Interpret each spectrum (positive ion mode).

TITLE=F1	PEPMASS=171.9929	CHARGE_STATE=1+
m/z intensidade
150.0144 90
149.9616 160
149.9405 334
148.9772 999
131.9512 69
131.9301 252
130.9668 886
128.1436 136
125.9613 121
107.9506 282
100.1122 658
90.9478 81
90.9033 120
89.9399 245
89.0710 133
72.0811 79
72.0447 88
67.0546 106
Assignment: Likely inorganic or metal-containing ion. Retention 0.2 min.

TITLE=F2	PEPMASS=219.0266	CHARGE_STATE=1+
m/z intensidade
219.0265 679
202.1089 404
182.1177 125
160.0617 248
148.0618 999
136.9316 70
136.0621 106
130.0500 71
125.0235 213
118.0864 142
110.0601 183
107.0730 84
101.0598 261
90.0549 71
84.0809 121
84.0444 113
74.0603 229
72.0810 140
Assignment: Low-mass fragments fit 130.0500 C5H8NO3+, 125.0235 C6H5O3+, 90.0549 C3H8NO2+, 84.0444 C4H6NO+, 74.0603 C3H8NO+. Retention 0.3 min.

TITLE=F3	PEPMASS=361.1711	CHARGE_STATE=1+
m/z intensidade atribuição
229.1188 133 C10H17N2O4+
201.1238 617 C9H17N2O3+
200.1400 220 C9H18N3O2+
183.1132 193 C9H15N2O2+
133.0610 429 C4H9N2O3+
132.1022 313 C6H14NO2+
130.0866 173 C6H12NO2+
130.0502 142 C5H8NO3+
129.1024 287 C6H13N2O+
102.0549 122 C4H8NO2+
101.0597 121 C5H9O2+
86.0965 999 C5H12N+
85.0285 168 C4H5O2+
84.0809 510 C5H10N+
84.0444 160 C4H6NO+
81.0337 119 C5H5O+
72.0810 316 C4H10N+
70.0654 207 C4H8N+
Assignment: Ion C14H25N4O7+, likely [M+H]+ of C14H24N4O7; structure open. This scan alone may not settle the call. Retention 0.4 min.

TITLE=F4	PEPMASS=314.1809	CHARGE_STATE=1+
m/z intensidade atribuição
261.1332 36
185.0811 141 C9H13O4+
167.0703 64 C9H11O3+
161.0808 243 C7H13O4+
144.0738 77
143.0705 999 C7H11O3+
119.0705 54 C5H11O3+
113.0598 53 C6H9O2+
111.0442 48 C6H7O2+
101.0598 498 C5H9O2+
99.0441 34
97.0285 43 C5H5O2+
87.0441 99 C4H7O2+
85.0285 271 C4H5O2+
83.0492 50 C5H7O+
81.0336 54 C5H5O+
59.0496 104 C3H7O+
57.0339 61 C3H5O+
Assignment: Ion C12H28NO8+, likely [M+NH4]+ of C12H24O8; structure open. Retention 0.4 min.

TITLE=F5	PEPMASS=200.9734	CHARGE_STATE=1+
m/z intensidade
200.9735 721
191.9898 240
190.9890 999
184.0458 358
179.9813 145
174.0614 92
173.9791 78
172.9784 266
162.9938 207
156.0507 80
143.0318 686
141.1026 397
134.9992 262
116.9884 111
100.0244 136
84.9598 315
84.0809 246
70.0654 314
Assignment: Neutral losses: CO to 172.9784. Retention 0.2 min.

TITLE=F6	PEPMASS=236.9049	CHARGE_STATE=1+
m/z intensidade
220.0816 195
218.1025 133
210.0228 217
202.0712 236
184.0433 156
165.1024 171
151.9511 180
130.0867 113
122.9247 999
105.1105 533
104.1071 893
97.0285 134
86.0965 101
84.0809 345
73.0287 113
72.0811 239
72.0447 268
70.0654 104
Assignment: Unassigned. Retention 0.2 min.

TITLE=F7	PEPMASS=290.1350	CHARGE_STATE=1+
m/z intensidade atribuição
290.1357 999 precursor
200.0493 155
171.1129 166 C8H15N2O2+
159.0276 192 C4H5N3O4+•
152.0707 142 C8H10NO2+
146.0925 219 C5H12N3O2+
144.0658 203 C6H10NO3+
143.1181 473 C7H15N2O+
132.1022 220 C6H14NO2+
129.1025 301 C6H13N2O+
118.0864 187 C5H12NO2+
116.0708 154 C5H10NO2+
101.0598 205 C5H9O2+
86.0965 497 C5H12N+
84.0809 185 C5H10N+
81.0336 147 C5H5O+
72.0810 522 C4H10N+
70.0654 226 C4H8N+
Assignment: Ion C11H20N3O6+, likely [M+H]+ of C11H19N3O6; structure open. Retention 0.4 min.

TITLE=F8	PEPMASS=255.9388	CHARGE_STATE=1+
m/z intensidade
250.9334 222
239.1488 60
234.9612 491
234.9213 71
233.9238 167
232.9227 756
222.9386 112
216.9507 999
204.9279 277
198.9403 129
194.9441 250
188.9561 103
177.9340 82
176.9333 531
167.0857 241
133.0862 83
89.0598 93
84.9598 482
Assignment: Likely inorganic or metal-containing ion. Retention 0.2 min.

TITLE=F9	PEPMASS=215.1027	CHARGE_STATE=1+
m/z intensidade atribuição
215.1026 367 precursor
198.1129 104
197.0926 156 C9H13N2O3+ (loss of H2O)
196.1085 394
179.0817 122 C9H11N2O2+ (loss of 2 H2O)
170.1176 168
169.0973 91 C8H13N2O2+ (loss of CH2O2)
167.0816 98 C8H11N2O2+ (loss of CH4O2)
116.0707 535 C5H10NO2+ (loss of C4H5NO2)
115.0503 122 C4H7N2O2+
114.0663 132
101.0598 185 C5H9O2+
83.0686 98
82.0652 999 C5H8N+
74.0603 211 C3H8NO+
72.0810 118 C4H10N+
70.0654 175 C4H8N+
55.0547 185 C4H7+
Assignment: Ion C9H15N2O4+, likely [M+H]+ of C9H14N2O4; structure open. This scan alone may not settle the call. Retention 0.3 min.

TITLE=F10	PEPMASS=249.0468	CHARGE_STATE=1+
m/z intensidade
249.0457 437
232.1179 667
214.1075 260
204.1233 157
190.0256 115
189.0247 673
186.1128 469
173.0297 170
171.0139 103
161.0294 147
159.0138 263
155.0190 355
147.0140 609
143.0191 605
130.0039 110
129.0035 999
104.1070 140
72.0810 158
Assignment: Unknown. Retention 0.2 min.

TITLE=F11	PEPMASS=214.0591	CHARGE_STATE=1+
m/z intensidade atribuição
214.0592 386 precursor
196.1085 999
196.0975 187
169.0972 359
168.1132 724
153.1023 194
150.1027 614
123.0918 796
116.0708 458 C5H10NO2+ (loss of CH3KN2O)
114.0663 373 C4H8N3O+ (loss of C2H5KO2)
101.0598 307 C5H9O2+
96.0444 550 C5H6NO+
86.0601 271 C4H8NO+
84.0808 228 C5H10N+
82.0652 942 C5H8N+
72.0810 289 C4H10N+
70.0654 769 C4H8N+
55.0547 279 C4H7+
Assignment: Tentative composition C6H13KN3O3+. This scan alone may not settle the call. Retention 0.3 min.
Chance of each structure for C6H13N3O3 [M+K]+: Citrulline, NC(=O)NCCCC(N)C(=O)O 17%; other 83%

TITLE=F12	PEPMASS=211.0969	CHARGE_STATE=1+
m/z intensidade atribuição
195.1233 90
193.9305 276
188.9249 53
187.9172 133
175.0967 80
170.9142 52
151.0390 45 C8H7O3+ (loss of C3H8O)
150.0633 91
149.0599 999 C9H9O2+ (loss of C2H6O2)
133.0863 106
113.9639 167
106.0369 51
105.0336 653 C7H5O+
99.0441 42 C5H7O2+
95.0491 45 C6H7O+
89.0598 250 C4H9O2+
88.0757 35
87.0441 235 C4H7O2+
Assignment: [M+H]+ of C11H14O4; a weak lead is 2-(2-Hydroxyethoxy)ethyl benzoate, O=C(OCCOCCO)c1ccccc1 or something close to it. Class: Benzene and substituted derivatives. Retention 0.2 min.
Chance of each structure for C11H14O4 [M+H]+: 2-(2-Hydroxyethoxy)ethyl benzoate, O=C(OCCOCCO)c1ccccc1 43%; other 57%

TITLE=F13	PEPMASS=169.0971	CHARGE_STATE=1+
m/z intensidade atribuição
169.0973 999 precursor
152.0820 738
152.0709 398 C8H10NO2+ (loss of NH3)
151.0867 513 C8H11N2O+ (loss of H2O)
150.0552 135
142.0501 148
124.0872 244
124.0759 172 C7H10NO+ (loss of CH3NO)
123.0919 138 C7H11N2+ (loss of CH2O2)
114.0551 184 C5H8NO2+ (loss of C3H5N)
110.0602 142 C6H8NO+ (loss of C2H5NO)
107.0492 155 C7H7O+ (loss of CH6N2O)
100.0757 133 C5H10NO+ (loss of C3H3NO)
96.0444 245 C5H6NO+ (loss of C3H7NO)
89.0597 210
84.0445 214 C4H6NO+ (loss of C4H7NO)
81.0336 131 C5H5O+ (loss of C3H8N2O)
72.0810 125 C4H10N+ (loss of C4H3NO2)
Assignment: The ion is C8H13N2O2+. Retention 0.4 min.

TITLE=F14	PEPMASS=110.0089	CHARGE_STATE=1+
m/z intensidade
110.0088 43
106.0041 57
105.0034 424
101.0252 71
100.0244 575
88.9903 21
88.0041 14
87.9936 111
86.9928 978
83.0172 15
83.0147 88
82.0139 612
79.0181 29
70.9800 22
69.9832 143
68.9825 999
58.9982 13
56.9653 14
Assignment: Likely magnesium adduct ion: MgC3H4NO2+. Retention 0.2 min.

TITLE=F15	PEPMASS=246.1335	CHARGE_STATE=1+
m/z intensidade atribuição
246.1336 449 precursor
229.1180 548
228.1344 129
228.1231 343 C11H18NO4+ (loss of H2O)
218.1387 106 C10H20NO4+ (loss of CO)
201.1319 96
200.1286 802 C10H18NO3+ (loss of CH2O2)
183.1132 999
182.1179 222 C10H16NO2+ (loss of CH2O2 + H2O)
131.0580 194
129.1024 238
128.0708 73 C6H10NO2+
118.0864 515 C5H12NO2+
102.0550 130 C4H8NO2+
87.0315 86
86.0965 541 C5H12N+
84.0445 478 C4H6NO+
72.0810 695 C4H10N+
Assignment: The ion is C11H20NO5+. Class: Carboxylic acids and derivatives. Retention 0.4 min.

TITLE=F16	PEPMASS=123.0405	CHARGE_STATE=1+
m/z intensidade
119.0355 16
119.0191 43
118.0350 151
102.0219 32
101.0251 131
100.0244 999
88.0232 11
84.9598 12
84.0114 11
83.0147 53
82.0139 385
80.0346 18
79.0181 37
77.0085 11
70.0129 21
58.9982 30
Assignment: Likely magnesium adduct ion: MgC4H7N2O+. Retention 0.2 min.

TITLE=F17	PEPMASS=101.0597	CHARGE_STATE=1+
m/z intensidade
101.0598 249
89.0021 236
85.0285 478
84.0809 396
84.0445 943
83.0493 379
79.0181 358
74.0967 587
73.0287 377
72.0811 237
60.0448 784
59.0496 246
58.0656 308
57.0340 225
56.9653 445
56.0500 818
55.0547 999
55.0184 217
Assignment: Neutral losses: H2O to 83.0493, C2H4 to 73.0287, C2H2O to 59.0496, CH2O2 to 55.0547. Low-mass fragments fit 85.0285 C4H5O2+, 83.0493 C5H7O+, 73.0287 C3H5O2+, 60.0448 C2H6NO+, 59.0496 C3H7O+, 57.0340 C3H5O+, 56.0500 C3H6N+, 55.0547 C4H7+, 55.0184 C3H3O+. Retention 0.4 min.

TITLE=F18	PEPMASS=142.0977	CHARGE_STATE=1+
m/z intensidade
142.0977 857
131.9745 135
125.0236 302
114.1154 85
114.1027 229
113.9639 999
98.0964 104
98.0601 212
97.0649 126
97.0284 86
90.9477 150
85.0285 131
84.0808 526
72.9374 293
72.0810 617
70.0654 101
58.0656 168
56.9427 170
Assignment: Tentative composition C6H12N3O+. This scan alone may not settle the call. Retention 0.4 min.

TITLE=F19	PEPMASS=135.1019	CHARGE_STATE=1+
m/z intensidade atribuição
126.9555 12
91.8895 10
91.0543 54
90.9477 26
89.0597 163 C4H9O2+ (loss of C2H6O)
79.0545 21
74.0684 44
73.0650 999 C4H9O+ (loss of C2H6O2)
73.0287 98 C3H5O2+ (loss of C3H10O)
72.9374 16
59.0496 12
55.9349 23
Assignment: [M+H]+ of C6H14O3; a weak lead is 2-(2-Ethoxyethoxy)ethanol, CCOCCOCCO or something close to it. Retention 0.1 min.
Chance of each structure for C6H14O3 [M+H]+: 2-(2-Ethoxyethoxy)ethanol, CCOCCOCCO 47%; other 53%

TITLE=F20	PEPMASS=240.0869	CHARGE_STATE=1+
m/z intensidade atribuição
240.0868 999 precursor
224.1028 276
224.0906 551
223.1076 179
222.1122 169
222.0764 265 C11H12NO4+ (loss of H2O)
194.0817 391 C10H12NO3+ (loss of CH2O2)
179.0566 177
150.0551 201 C8H8NO2+ (loss of C3H6O3)
141.0661 180
140.0709 194 C7H10NO2+
111.0442 226 C6H7O2+
110.0602 186 C6H8NO+
101.0598 357 C5H9O2+
96.0444 157 C5H6NO+
83.0493 160 C5H7O+
70.0654 145 C4H8N+
55.0547 231 C4H7+
Assignment: Tentative composition C11H14NO5+. Retention 0.4 min.

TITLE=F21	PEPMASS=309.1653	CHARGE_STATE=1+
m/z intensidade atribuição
309.1645 133 precursor
292.1027 419
291.1548 154 C12H23N2O6+ (loss of H2O)
274.0920 226
273.1443 198 C12H21N2O5+ (loss of 2 H2O)
226.0710 245
225.1233 368 C11H17N2O3+ (loss of CH8O4)
212.8520 999
196.8782 121
174.8961 313
148.0606 203 C5H10NO4+
130.0865 268 C6H12NO2+
130.0502 190 C5H8NO3+
128.0708 396 C6H10NO2+
97.0285 165 C5H5O2+
84.0809 640 C5H10N+
84.0445 127 C4H6NO+
81.0336 145 C5H5O+
Assignment: Ion C12H25N2O7+, likely [M+H]+ of C12H24N2O7; structure open. Retention 0.2 min.
Chance of each structure for C12H24N2O7 [M+H]+: fructosyl-lysine, NC(CCCCNCC(=O)C(O)C(O)C(O)CO)C(=O)O 35%; NC(CCCCNCC1(O)OCC(O)C(O)C1O)C(=O)O 8%; NCCCCC(NCC(=O)C(O)C(O)C(O)CO)C(=O)O 5%; e-Fructoselysine, NC(CCCCNCC1(O)OC(CO)C(O)C1O)C(=O)O 5%; NCCCCC(NCC1(O)OC(CO)C(O)C1O)C(=O)O 4%; other 43%

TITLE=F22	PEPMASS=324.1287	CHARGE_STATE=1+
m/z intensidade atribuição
308.1121 302
208.0971 552 C11H14NO3+
156.0768 478
145.0497 371 C6H9O4+
137.0461 469
136.0621 329
132.1022 794
127.0392 503 C6H7O3+
118.0865 271
110.0714 504
101.0598 408 C5H9O2+
99.0441 314 C5H7O2+
97.0285 343 C5H5O2+
86.0965 999
85.0285 481 C4H5O2+
84.0809 523
81.0337 622 C5H5O+
69.0338 310 C4H5O+
Assignment: The ion is C12H22NO9+. This scan alone may not settle the call. Retention 0.3 min.

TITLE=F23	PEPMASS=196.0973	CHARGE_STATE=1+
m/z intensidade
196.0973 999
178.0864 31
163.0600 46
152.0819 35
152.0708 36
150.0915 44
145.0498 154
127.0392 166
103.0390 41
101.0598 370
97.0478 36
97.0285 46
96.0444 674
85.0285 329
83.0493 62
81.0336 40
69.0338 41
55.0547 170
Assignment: Candidate ion formulas, none certain: C10H14NO3+, score 0.86. If right, neutral C10H13NO3, [M+H]+. Assuming C10H14NO3+: assigned ions: 178.0864 C10H12NO2+, 152.0708 C8H10NO2+, 150.0915 C9H12NO+, 127.0392 C6H7O3+, 103.0390 C4H7O3+, 101.0598 C5H9O2+, 97.0285 C5H5O2+, 96.0444 C5H6NO+, 85.0285 C4H5O2+, 83.0493 C5H7O+, 81.0336 C5H5O+, 69.0338 C4H5O+, 55.0547 C4H7+. Retention 0.3 min.

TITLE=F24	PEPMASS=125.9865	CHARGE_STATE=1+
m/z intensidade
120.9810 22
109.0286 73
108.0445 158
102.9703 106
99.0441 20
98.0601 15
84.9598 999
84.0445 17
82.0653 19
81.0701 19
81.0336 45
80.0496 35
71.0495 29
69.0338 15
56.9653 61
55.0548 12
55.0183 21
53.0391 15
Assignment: Likely calcium adduct ion: CaC3H4NO2+. Retention 0.2 min.

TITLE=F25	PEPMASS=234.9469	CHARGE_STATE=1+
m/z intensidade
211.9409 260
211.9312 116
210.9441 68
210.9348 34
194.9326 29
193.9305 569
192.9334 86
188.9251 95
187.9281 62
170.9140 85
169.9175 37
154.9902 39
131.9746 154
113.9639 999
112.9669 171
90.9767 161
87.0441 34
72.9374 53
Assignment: Likely inorganic or metal-containing ion. Retention 0.2 min.

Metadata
Sample origin: Homo sapiens
Mass spectrometer: Q Exactive
Study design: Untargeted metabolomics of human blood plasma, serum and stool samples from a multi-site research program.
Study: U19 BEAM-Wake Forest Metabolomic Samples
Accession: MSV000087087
